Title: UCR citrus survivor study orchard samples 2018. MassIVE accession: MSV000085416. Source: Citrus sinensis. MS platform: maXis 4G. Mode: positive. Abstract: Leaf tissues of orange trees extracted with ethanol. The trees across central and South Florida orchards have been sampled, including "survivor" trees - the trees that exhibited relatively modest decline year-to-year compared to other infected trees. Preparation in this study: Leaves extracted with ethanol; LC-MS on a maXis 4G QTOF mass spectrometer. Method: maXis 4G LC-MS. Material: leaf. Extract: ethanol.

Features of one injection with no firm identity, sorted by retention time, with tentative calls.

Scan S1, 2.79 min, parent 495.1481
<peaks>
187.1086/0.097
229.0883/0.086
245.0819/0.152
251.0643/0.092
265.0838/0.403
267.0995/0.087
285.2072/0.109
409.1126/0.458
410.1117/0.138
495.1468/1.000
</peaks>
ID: Ion formula probably C21H28NaO12+. This scan alone may not settle the call.
Structure candidates for C21H28O12 [M+Na]+, most likely first: COc1cc(C=CC(=O)OCC2OC(OC(C)(C)C(=O)O)C(O)C(O)C2O)cc(OC)c1O (0.14); none of these (0.86)
Assigned peaks: 187.1086: C11H16NaO+; 265.0838: C15H14NaO3+; 267.0995: C15H16NaO3+; 409.1126: C19H21O10+ (loss of C2H7NaO2); 495.1468: C21H28NaO12+ (precursor)

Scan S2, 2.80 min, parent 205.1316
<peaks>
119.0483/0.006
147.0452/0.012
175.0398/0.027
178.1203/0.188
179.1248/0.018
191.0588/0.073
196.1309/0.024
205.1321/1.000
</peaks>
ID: Ion formula probably C10H18N2NaO+.
Assigned peaks: 178.1203: C9H17NNaO+ (loss of HCN); 205.1321: C10H18N2NaO+ (precursor)

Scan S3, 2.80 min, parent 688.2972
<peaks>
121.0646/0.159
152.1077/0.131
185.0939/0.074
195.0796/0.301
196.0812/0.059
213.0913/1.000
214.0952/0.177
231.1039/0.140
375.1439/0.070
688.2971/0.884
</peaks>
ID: Ion formula probably C35H46NO13+.
Assigned peaks: 121.0646: C8H9O+; 152.1077: C9H14NO+; 195.0796: C14H11O+; 213.0913: C14H13O2+; 231.1039: C17H13N+•; 375.1439: C20H23O7+; 688.2971: C35H46NO13+ (precursor)

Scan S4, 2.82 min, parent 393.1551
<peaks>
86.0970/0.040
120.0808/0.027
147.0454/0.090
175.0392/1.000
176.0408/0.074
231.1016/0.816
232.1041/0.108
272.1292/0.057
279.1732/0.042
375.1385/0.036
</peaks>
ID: C20H25O8+; most likely C20H24O8 as [M+H]+. No structure assigned. This scan alone may not settle the call.
Structure candidates for C20H24O8 [M+H]+, most likely first: CC(C)=CCc1c(OC2(O)C(CO)OCC(O)C2O)ccc2ccc(=O)oc12 (0.07); CC(C)=CCc1cc2ccc(=O)oc2cc1OC1OC(CO)C(O)C(O)C1O (0.05); C=C(C)CCc1cc2ccc(=O)oc2cc1OC1OC(CO)C(O)C(O)C1O (0.03); CC(C)=CCc1c(OC2OC(CO)C(O)C(O)C2O)ccc2ccc(=O)oc12 (0.03); CC(C)=CCc1ccc2oc(=O)c(OC3OC(CO)C(O)C(O)C3O)cc2c1 (0.03); none of these (0.79)
Assigned peaks: 175.0392: C10H7O3+; 231.1016: C14H15O3+

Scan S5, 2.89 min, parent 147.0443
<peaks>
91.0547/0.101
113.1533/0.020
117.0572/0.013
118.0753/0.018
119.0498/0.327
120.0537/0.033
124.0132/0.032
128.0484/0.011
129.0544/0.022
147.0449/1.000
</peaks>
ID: Ion formula C9H7O2+; adduct and structure open. This scan alone may not settle the call.
Assigned peaks: 91.0547: C7H7+ (loss of C2O2); 119.0498: C8H7O+ (loss of CO); 147.0449: C9H7O2+ (precursor)

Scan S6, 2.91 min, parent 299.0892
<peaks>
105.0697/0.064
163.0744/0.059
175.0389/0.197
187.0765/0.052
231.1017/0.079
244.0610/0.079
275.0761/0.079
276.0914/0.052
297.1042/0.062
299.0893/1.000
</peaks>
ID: Ion formula probably C15H16NaO5+.

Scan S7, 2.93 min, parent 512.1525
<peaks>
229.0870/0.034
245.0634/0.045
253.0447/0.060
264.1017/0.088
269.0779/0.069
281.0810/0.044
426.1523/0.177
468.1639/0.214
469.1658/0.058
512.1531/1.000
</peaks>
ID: C24H27NNaO10+; most likely C24H27NO10 as [M+Na]+. No structure assigned.
Assigned peaks: 229.0870: C15H12NNa+•; 245.0634: C8H14NaO7+; 264.1017: C17H14NO2+; 269.0779: C14H14NaO4+; 281.0810: C17H13O4+; 426.1523: C21H25NNaO7+ (loss of C3H2O3); 468.1639: C23H27NNaO8+ (loss of CO2); 512.1531: C24H27NNaO10+ (precursor)

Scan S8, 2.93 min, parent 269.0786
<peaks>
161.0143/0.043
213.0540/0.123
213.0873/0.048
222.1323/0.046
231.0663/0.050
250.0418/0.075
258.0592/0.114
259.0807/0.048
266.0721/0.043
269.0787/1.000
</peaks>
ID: Ion formula probably C14H14NaO4+.
